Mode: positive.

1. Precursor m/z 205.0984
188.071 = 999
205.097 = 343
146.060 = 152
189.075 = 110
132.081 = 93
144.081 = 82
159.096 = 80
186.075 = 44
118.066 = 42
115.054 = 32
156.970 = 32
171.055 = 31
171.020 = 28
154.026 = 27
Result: [M+H]+ of C11H12N2O2, probably Tryptophan, NC(Cc1c[nH]c2ccccc12)C(=O)O. Likely class: Indoles and derivatives. Estimated probability 0.81. Eluted at 80 s.
Chance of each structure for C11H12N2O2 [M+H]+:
- Tryptophan, NC(Cc1c[nH]c2ccccc12)C(=O)O, p=81%
- not listed, p=19%
Assigned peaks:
- 205.097 C11H13N2O2+ (precursor)
- 188.071 C11H10NO2+ (loss of NH3)
- 146.060 C9H8NO+ (loss of C2H5NO)
- 144.081 C10H10N+ (loss of CH3NO2)
- 132.081 C9H10N+ (piece *Cc1c[nH]c2ccccc12)
- 118.066 C8H8N+ (piece *c1c[nH]c2ccccc12)

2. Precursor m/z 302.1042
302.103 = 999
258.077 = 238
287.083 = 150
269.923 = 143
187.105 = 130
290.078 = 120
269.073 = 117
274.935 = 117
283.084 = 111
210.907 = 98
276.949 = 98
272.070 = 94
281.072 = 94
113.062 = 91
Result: Ion formula C16H16NO5+; adduct and structure open. This scan alone may not settle the call. Eluted at 318 s.

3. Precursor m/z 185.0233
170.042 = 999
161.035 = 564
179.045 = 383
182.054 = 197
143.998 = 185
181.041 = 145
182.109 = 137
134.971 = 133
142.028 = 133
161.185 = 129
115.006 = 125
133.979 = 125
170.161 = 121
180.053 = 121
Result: No formula scored well. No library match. Eluted at 322 s.

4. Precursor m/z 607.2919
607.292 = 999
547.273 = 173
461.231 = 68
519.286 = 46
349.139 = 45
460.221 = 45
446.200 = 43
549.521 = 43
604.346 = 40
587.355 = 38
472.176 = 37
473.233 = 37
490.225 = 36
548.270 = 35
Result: Losses from the precursor: C2H4O2 to 547.273, C6H10O4 to 461.231. No formula scored well. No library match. Eluted at 660 s.

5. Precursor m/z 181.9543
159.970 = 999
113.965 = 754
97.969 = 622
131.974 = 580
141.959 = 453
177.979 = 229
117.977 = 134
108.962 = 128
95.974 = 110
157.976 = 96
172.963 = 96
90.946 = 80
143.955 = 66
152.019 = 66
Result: Reads as inorganic or metal-containing ion. Estimated probability 0.80. Eluted at 898 s.

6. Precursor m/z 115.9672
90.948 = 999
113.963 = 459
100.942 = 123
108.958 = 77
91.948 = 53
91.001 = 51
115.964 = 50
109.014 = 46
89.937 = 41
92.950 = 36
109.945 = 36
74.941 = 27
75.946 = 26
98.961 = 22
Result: Reads as inorganic or metal-containing ion. Estimated probability 0.80. Eluted at 900 s.

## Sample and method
Organism: Citrus sinensis
Acquired on: maXis 4G
Preparation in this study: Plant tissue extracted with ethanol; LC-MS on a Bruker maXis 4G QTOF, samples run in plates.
Sample metadata: material: Leaf; health: Sick; genotype: rootstock: Sour Orange; hlb disease rating: 4; strain: Parson Brown
Title: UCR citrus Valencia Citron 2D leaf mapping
